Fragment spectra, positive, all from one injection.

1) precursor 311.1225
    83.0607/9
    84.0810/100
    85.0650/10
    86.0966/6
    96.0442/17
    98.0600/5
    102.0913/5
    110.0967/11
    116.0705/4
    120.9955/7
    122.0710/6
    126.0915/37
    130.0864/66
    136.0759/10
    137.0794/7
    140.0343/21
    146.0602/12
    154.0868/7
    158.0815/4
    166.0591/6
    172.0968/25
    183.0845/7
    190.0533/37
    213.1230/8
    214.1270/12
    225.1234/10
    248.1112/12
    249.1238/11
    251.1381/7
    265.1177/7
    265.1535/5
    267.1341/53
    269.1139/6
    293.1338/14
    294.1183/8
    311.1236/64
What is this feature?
Small ions: 172.0968 C8H14NO3+, 154.0868 C8H12NO2+, 140.0343 C6H6NO3+, 136.0759 C8H10NO+, 130.0864 C6H12NO2+, 126.0915 C7H12NO+, 122.0710 C6H8N3+, 110.0967 C7H12N+, 96.0442 C5H6NO+, 86.0966 C5H12N+, 85.0650 C5H9O+, 84.0810 C5H10N+, 83.0607 C4H7N2+. Commonly read as 84.0810 (lysine or pipecolate immonium), though other structures fit. RT = 48 s

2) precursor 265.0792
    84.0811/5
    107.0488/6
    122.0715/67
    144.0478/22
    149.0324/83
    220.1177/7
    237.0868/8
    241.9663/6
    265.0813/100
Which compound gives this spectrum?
[M+Na]+ of C10H14N2O5; best candidate, uncertain: Thymidine, Cc1cn(C2CC(O)C(CO)O2)c(=O)[nH]c1=O. RT = 59 s

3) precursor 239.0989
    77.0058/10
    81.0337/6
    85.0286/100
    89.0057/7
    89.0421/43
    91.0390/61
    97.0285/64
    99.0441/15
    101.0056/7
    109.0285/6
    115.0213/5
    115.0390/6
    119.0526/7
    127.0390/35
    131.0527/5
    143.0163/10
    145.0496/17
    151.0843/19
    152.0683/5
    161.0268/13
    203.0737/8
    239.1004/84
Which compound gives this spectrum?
Small ions: 145.0496 C6H9O4+, 127.0390 C6H7O3+, 115.0390 C5H7O3+, 99.0441 C5H7O2+, 97.0285 C5H5O2+, 91.0390 C3H7O3+, 85.0286 C4H5O2+, 81.0337 C5H5O+. RT = 50 s

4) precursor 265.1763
    90.0551/42 [C3H8NO2+]
    116.0342/7 [C4H6NO3+]
    122.0713/7
    124.0759/4 [C7H10NO+]
    146.0607/6
    184.0970/14 [C9H14NO3+ loss of C2H11NO2]
    202.1075/27 [C9H16NO4+ loss of C2H9NO]
    220.1182/100 [C9H18NO5+ loss of C2H7N]
Which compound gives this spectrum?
C11H25N2O5+; most likely C11H21NO5 as [M+NH4]+. No structure assigned. Likely class: Carboxylic acids and derivatives. RT = 63 s.
Structure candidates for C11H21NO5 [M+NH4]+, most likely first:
  18% CCOC(=O)CCNC(=O)C(O)C(C)(C)CO
  4% CCOCC(C)(C)C(O)C(=O)NCCC(=O)O
  78% other

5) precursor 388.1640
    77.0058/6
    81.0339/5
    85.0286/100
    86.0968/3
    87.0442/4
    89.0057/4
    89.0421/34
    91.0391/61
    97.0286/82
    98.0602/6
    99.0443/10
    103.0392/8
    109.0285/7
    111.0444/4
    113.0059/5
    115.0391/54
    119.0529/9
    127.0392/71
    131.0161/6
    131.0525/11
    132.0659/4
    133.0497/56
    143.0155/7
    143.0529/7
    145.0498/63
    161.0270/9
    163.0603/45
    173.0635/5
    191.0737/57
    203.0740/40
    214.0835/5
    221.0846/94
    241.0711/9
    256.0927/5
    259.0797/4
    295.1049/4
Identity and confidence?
Tentative formulas, best first: C14H30NO9S+ (100% of fragment height). Assuming C14H30NO9S+: main product ions: 241.0711 C11H13O6+, 221.0846 C9H17O4S+, 203.0740 C9H15O3S+, 191.0737 C8H15O3S+, 173.0635 C8H13O2S+, 163.0603 C6H11O5+, 161.0270 C6H9O3S+, 145.0498 C6H9O4+, 143.0529 C7H11OS+, 143.0155 C6H7O2S+, 133.0497 C5H9O4+, 131.0525 C6H11OS+, 131.0161 C5H7O2S+, 127.0392 C6H7O3+, 119.0529 C5H11OS+, 115.0391 C5H7O3+, 113.0059 C5H5OS+, 111.0444 C6H7O2+, 109.0285 C6H5O2+, 103.0392 C4H7O3+, 99.0443 C5H7O2+, 97.0286 C5H5O2+, 91.0391 C3H7O3+, 89.0421 C4H9S+, 87.0442 C4H7O2+, 85.0286 C4H5O2+, 81.0339 C5H5O+, 77.0058 C2H5OS+. RT = 61 s

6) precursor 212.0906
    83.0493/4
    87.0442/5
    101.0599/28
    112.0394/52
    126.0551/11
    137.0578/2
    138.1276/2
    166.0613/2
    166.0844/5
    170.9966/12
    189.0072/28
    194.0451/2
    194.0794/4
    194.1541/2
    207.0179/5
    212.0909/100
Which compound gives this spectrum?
Small ions: 126.0551 C6H8NO2+, 112.0394 C5H6NO2+, 101.0599 C5H9O2+, 87.0442 C4H7O2+, 83.0493 C5H7O+. RT = 49 s

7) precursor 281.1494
    84.0810/12 [C5H10N+]
    110.0602/6 [C6H8NO+]
    120.0809/100 [C8H10N+]
    126.0913/4
    130.0864/8 [C6H12NO2+]
    170.0500/3
    246.0850/5
    281.1501/42 [precursor]
Which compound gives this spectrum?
C14H21N2O4+; most likely C14H20N2O4 as [M+H]+. No structure assigned. Likely class: Carboxylic acids and derivatives. RT = 51 s

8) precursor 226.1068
    83.0494/6 [C5H7O+]
    87.0442/10 [C4H7O2+]
    101.0599/44 [C5H9O2+]
    108.0445/40 [C6H6NO+]
    120.0808/3
    122.0585/4
    126.0551/74 [C6H8NO2+]
    140.0343/28 [C6H6NO3+ loss of C5H10O]
    164.0690/3
    166.0972/3
    167.1179/4
    190.0865/8 [C11H12NO2+ loss of 2 H2O]
    208.0969/41 [C11H14NO3+ loss of H2O]
    208.1455/6
    209.1295/4
    226.1073/100 [precursor]
Best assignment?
C11H16NO4+; most likely C11H15NO4 as [M+H]+. No structure assigned. RT = 41 s

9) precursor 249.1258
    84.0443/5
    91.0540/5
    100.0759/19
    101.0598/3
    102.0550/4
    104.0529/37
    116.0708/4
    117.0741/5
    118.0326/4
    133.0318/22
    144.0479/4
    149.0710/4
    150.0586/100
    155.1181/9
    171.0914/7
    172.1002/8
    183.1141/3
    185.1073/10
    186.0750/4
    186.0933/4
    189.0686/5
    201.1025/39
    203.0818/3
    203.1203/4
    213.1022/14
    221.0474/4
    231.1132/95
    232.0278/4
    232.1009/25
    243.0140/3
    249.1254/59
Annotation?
Small ions: 155.1181 C8H15N2O+, 100.0759 C5H10NO+. RT = 57 s

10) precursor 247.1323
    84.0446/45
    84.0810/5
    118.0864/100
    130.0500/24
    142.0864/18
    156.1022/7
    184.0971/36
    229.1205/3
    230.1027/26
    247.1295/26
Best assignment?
Small ions: 84.0446 C4H6NO+. Commonly read as 84.0446 (glutamate or glutamine fragment), though other structures fit. RT = 47 s

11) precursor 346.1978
    84.0809/6 [C5H10N+]
    86.0966/100 [C5H12N+]
    185.1651/98 [C10H21N2O+]
    189.1239/6 [C8H17N2O3+]
    213.1599/30 [C11H21N2O2+]
    225.1242/4
    233.1136/7 [C9H17N2O5+]
    247.1290/6 [C10H19N2O5+ loss of C5H9NO]
What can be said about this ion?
C15H28N3O6+; most likely C15H27N3O6 as [M+H]+. No structure assigned. Likely class: Polypeptides. RT = 60 s.
Structure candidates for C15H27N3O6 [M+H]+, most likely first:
  30% Leu-Val-Asp, CC(C)CC(N)C(=O)NC(C(=O)NC(CC(=O)O)C(=O)O)C(C)C
  10% Ile-Val-Asp, CCC(C)C(N)C(=O)NC(C(=O)NC(CC(=O)O)C(=O)O)C(C)C
  60% other

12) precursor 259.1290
    84.0446/6 [C4H6NO+]
    84.0810/60 [C5H10N+]
    86.0966/9 [C5H12N+]
    110.0350/17
    112.0507/100
    113.0474/13
    113.0542/68
    116.0705/7 [C5H10NO2+]
    126.0663/11
    127.0616/30
    127.0700/13
    128.0457/19
    130.0500/11 [C5H8NO3+]
    130.0864/11 [C6H12NO2+]
    137.1074/9 [C8H13N2+]
    138.1152/4
    151.1229/5 [C9H15N2+]
    154.1229/16 [C9H16NO+]
    167.1182/26 [C9H15N2O+ loss of C2H4O4]
    177.1024/4 [C10H13N2O+ loss of CH6O4]
    179.1181/8 [C10H15N2O+ loss of CH4O4]
    181.0966/5 [C9H13N2O2+ loss of C2H6O3]
    181.1333/5 [C10H17N2O+ loss of CH2O4]
    193.0970/6 [C10H13N2O2+ loss of CH6O3]
    195.1130/13 [C10H15N2O2+ loss of CH2O2 + H2O]
    197.0920/4 [C9H13N2O3+ loss of C2H6O2]
    197.1286/62 [C10H17N2O2+ loss of CH2O3]
    199.1443/26
    211.1080/4 [C10H15N2O3+ loss of CH4O2]
    213.1237/43 [C10H17N2O3+ loss of CH2O2]
    217.1551/5
    223.1079/9 [C11H15N2O3+ loss of 2 H2O]
    241.0457/15
    241.1187/32 [C11H17N2O4+ loss of H2O]
    241.1538/5
    259.1295/72 [precursor]
Which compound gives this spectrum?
Tentative composition C11H19N2O5+. Likely class: Carboxylic acids and derivatives. RT = 36 s

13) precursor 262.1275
    84.0446/3
    84.0809/23 [C5H10N+]
    85.0284/4
    97.0287/7 [C5H5O2+]
    100.0391/5 [C4H6NO2+]
    102.0914/4
    116.0701/5 [C5H10NO2+]
    118.0863/12 [C5H12NO2+]
    128.0338/5 [C5H6NO3+]
    129.1023/5
    130.0503/5 [C5H8NO3+]
    130.0602/3
    130.0864/100 [C6H12NO2+]
    138.0557/4
    143.0580/3
    146.0350/4
    146.0451/11 [C5H8NO4+]
    157.0970/3
    170.0624/4
    196.0972/6 [C10H14NO3+ loss of CH6O3]
    198.1118/7 [C10H16NO3+ loss of CH2O2 + H2O]
    202.1184/5
    212.0733/3
    216.1233/34 [C10H18NO4+ loss of CH2O2]
    234.1355/4
    244.1180/35 [C11H18NO5+ loss of H2O]
    262.1284/41 [precursor]
What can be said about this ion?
Tentative composition C11H20NO6+. A better scan would help confirm this. RT = 33 s.
Structure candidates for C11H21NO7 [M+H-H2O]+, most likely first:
  11% N-(1-Deoxy-1-fructosyl)valine, CC(C)C(NCC1(O)OC(CO)C(O)C1O)C(=O)O
  7% CC(C)C(NCC(=O)C(O)C(O)C(O)CO)C(=O)O
  3% N-(1-deoxy-fructopyranos-1-yl)-valine betaine, CC(C)C(NCC1(O)OCC(O)C(O)C1O)C(=O)O
  79% other

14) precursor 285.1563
    85.0287/5 [C4H5O2+]
    97.0285/3
    115.0391/5 [C5H7O3+]
    116.0707/9 [C5H10NO2+]
    128.0819/10 [C5H10N3O+]
    133.0497/7 [C5H9O4+]
    136.0143/4
    139.0867/4 [C7H11N2O+]
    153.0409/92 [C5H5N4O2+]
    158.0816/5 [C7H12NO3+]
    180.1134/51 [C9H14N3O+]
    182.1291/4 [C9H16N3O+]
    198.1235/4 [C9H16N3O2+ loss of C3H5NO2]
    205.1008/10
    225.1373/3
    243.1455/29 [C10H19N4O3+ loss of C2H2O]
    267.1460/11 [C12H19N4O3+ loss of H2O]
    285.1562/100 [precursor]
What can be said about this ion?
Tentative composition C12H21N4O4+. RT = 46 s

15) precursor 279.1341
    84.0812/7 [C5H10N+]
    86.0606/11 [C4H8NO+]
    86.0968/6 [C5H12N+]
    116.0709/7 [C5H10NO2+]
    117.0743/7
    120.0810/79 [C8H10N+]
    130.0661/6 [C9H8N+]
    131.0639/4
    132.0657/86 [C5H10NO3+]
    136.0764/5 [C8H10NO+]
    146.0608/13 [C9H8NO+]
    149.0242/5 [C8H5O3+]
    149.0747/15
    157.0769/6 [C10H9N2+]
    158.0602/57 [C10H8NO+]
    173.0712/19 [C10H9N2O+]
    174.0556/6 [C10H8NO2+]
    175.0879/4
    182.0814/5 [C9H12NO3+ loss of C5H7NO]
    199.0873/3
    202.0507/13 [C11H8NO3+ loss of C3H11NO]
    215.0830/7
    215.1405/9
    217.0983/6 [C12H13N2O2+ loss of C2H6O2]
    219.0780/8
    233.1312/5
    261.0868/4
    261.1275/6
    279.1355/100 [precursor]
What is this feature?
Likely NC(Cc1ccccc1)C(=O)N1CC(O)CC1C(=O)O or a close isomer (C14H18N2O4, [M+H]+). Likely class: Carboxylic acids and derivatives. RT = 59 s.
Structure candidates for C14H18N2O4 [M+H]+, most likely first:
  70% NC(Cc1ccccc1)C(=O)N1CC(O)CC1C(=O)O
  30% other

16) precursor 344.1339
    85.0286/4 [C4H5O2+]
    96.0445/5 [C5H6NO+]
    97.0285/11 [C5H5O2+]
    107.0492/11 [C7H7O+]
    112.0396/3
    119.0493/8 [C8H7O+]
    123.0441/14 [C7H7O2+]
    127.0391/6 [C6H7O3+]
    136.0758/25 [C8H10NO+]
    138.0549/3
    143.0578/4
    144.0656/7 [C6H10NO3+]
    147.0442/10 [C9H7O2+]
    148.0758/25 [C9H10NO+]
    160.0760/4
    161.0683/4
    162.0762/4
    165.0548/33 [C9H9O3+]
    182.0814/27 [C9H12NO3+]
    184.0611/4 [C8H10NO4+]
    194.0813/14 [C10H12NO3+]
    214.0865/8 [C13H12NO2+]
    260.0919/19 [C14H14NO4+ loss of CH8O4]
    262.1074/7 [C14H16NO4+ loss of CH6O4]
    280.1183/51 [C14H18NO5+ loss of CH2O2 + H2O]
    298.1289/8 [C14H20NO6+ loss of CH2O2]
    308.1130/75 [C15H18NO6+ loss of 2 H2O]
    326.1238/100 [C15H20NO7+ loss of H2O]
    344.1366/4 [precursor]
What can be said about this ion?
Likely N-Fructosyl tyrosine, O=C(O)C(Cc1ccc(O)cc1)NCC1(O)OC(CO)C(O)C1O or a close isomer (C15H21NO8, [M+H]+). Likely class: Carboxylic acids and derivatives. RT = 38 s.
Structure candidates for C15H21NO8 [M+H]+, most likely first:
  18% N-(1-deoxy-fructopyranos-1-yl)-tyrosine betaine, O=C(O)C(Cc1ccc(O)cc1)NCC1(O)OCC(O)C(O)C1O
  17% N-Fructosyl tyrosine, O=C(O)C(Cc1ccc(O)cc1)NCC1(O)OC(CO)C(O)C1O
  3% O=C(O)C(Cc1ccc(O)cc1)NCC(=O)C(O)C(O)C(O)CO
  62% other

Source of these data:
Species: Mus musculus
MS platform: Q Exactive
Preparation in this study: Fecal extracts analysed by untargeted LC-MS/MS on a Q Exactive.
Material: feces
Medium: normal chow diet
Treatment: BSH active (BSH+)
Data set: BSH diet mouse fecal QE
